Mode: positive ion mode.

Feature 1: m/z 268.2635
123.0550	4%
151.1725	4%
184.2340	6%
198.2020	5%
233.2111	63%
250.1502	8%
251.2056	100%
Ion formula probably C17H34NO+. A better scan would help confirm this. Much of the strong signal is not assigned to this ion. Elutes at 39.4 min.

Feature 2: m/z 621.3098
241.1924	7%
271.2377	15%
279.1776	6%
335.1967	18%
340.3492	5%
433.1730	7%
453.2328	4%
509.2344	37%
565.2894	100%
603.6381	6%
Ion formula C33H51O7P2+; adduct and structure open. A better scan would help confirm this. Elutes at 46.4 min.

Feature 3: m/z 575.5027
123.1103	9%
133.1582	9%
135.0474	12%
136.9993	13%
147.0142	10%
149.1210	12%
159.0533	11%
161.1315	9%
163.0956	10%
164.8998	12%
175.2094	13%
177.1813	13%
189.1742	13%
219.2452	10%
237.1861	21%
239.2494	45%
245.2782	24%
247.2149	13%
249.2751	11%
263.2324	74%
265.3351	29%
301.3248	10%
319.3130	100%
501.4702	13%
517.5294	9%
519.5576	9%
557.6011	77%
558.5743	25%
Ion formula probably C37H67O4+. Elutes at 45.0 min.

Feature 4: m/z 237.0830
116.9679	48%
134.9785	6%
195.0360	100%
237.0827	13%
Reads as calcium adduct ion (CaC8H21O3S+). Estimated probability 0.93. Elutes at 33.6 min.

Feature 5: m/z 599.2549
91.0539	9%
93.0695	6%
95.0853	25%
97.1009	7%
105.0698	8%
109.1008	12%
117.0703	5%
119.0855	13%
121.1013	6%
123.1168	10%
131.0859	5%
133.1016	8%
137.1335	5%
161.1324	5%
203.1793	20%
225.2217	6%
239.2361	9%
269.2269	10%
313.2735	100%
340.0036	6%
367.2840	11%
Candidate ion formulas, none certain: C25H43O16+ 0.79. Top candidate: [M+H]+ of C25H42O16. Assuming C25H43O16+: assigned ions: 313.2735 C19H37O3+, 269.2269 C20H29+, 239.2361 C16H31O+, 225.2217 C15H29O+, 203.1793 C15H23+, 161.1324 C12H17+, 133.1016 C10H13+, 131.0859 C10H11+, 123.1168 C9H15+, 121.1013 C9H13+, 119.0855 C9H11+, 117.0703 C9H9+, 109.1008 C8H13+, 105.0698 C8H9+, 97.1009 C7H13+, 95.0853 C7H11+, 93.0695 C7H9+, 91.0539 C7H7+. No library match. Elutes at 44.1 min.

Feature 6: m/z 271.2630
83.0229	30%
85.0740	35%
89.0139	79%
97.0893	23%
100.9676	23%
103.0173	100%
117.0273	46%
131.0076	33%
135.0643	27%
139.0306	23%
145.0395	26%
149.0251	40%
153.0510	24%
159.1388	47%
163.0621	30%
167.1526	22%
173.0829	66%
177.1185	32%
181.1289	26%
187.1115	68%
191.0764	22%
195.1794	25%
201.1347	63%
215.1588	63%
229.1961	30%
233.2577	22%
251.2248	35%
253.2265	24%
Ion formula probably C17H35O2+. Much of the strong signal is not assigned to this ion. Elutes at 36.0 min.

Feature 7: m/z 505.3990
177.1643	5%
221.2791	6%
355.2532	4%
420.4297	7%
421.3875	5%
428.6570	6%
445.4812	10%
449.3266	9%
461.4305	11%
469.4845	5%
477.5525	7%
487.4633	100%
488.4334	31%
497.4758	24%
Ion formula probably C30H53N2O4+. A better scan would help confirm this. Elutes at 44.5 min.

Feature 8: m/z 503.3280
251.0468	7% <C12H12O4P+>
307.1095	34% <C16H20O4P+ (C14H28 lost)>
335.1408	19% <C18H24O4P+ (C12H24 lost)>
363.1719	58% <C20H28O4P+ (C10H20 lost)>
391.2031	100% <C22H32O4P+ (C8H16 lost)>
447.2657	24% <C26H40O4P+ (C4H8 lost)>
[M+H]+ of C30H47O4P; best candidate, uncertain: bis(2,4-ditert-butylphenyl) ethyl phosphate, CCOP(=O)(Oc1ccc(C(C)(C)C)cc1C(C)(C)C)Oc1ccc(C(C)(C)C)cc1C(C)(C)C. Likely class: Organic phosphoric acids and derivatives. Estimated probability 0.65. Elutes at 41.2 min.
Candidates for C30H47O4P [M+H]+, with the chance of each: 0.65 bis(2,4-ditert-butylphenyl) ethyl phosphate, CCOP(=O)(Oc1ccc(C(C)(C)C)cc1C(C)(C)C)Oc1ccc(C(C)(C)C)cc1C(C)(C)C | 0.35 something else

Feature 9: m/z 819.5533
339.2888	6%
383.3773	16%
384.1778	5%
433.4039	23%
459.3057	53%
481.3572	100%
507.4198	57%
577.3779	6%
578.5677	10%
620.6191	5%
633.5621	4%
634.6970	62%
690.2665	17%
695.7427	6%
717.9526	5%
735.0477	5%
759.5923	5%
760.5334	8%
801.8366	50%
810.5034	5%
Ion formula probably C46H78N2O8P+. What was isolated is the M+2 isotope of that ion. Estimated probability 0.52. Elutes at 42.7 min.

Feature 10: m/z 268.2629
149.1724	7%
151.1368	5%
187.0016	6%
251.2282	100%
Ion formula C17H34NO+; adduct and structure open. A better scan would help confirm this. Much of the strong signal is not assigned to this ion. Elutes at 41.3 min.

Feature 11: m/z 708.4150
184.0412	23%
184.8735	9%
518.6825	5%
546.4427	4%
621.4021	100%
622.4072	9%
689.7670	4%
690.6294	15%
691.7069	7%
Candidate ion formulas, none certain: C38H64NO7P2+ 0.09. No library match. Elutes at 37.1 min.

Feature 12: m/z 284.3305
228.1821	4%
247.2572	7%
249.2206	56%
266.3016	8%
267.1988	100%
Ion formula probably C19H42N+. Elutes at 38.3 min.

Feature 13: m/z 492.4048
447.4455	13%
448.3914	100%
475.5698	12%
Candidate ion formulas, none certain: C30H54NO4+ 0.22. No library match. Elutes at 44.7 min.

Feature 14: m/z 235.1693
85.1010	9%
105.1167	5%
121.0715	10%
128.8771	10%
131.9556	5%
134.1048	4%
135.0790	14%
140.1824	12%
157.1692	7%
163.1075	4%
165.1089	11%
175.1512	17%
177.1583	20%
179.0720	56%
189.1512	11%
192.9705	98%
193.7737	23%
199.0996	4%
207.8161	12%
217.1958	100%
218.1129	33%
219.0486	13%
Small ions: 157.1692 C9H21N2+, 85.1010 C6H13+. Formula: undetermined. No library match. Elutes at 41.4 min.

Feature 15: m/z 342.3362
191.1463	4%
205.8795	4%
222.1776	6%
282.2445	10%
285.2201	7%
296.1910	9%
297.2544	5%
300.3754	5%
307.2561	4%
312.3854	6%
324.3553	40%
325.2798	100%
Ion formula probably C21H44NO2+. Elutes at 40.1 min.

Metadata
Species: Homo sapiens
MS platform: LTQ Orbitrap Velos
Sample metadata: time: 18 hours; treatment: MERS-CoV expressing RFP infection; method: lipidomics, positive mode; material: Calu-3 2B4 cells
Project: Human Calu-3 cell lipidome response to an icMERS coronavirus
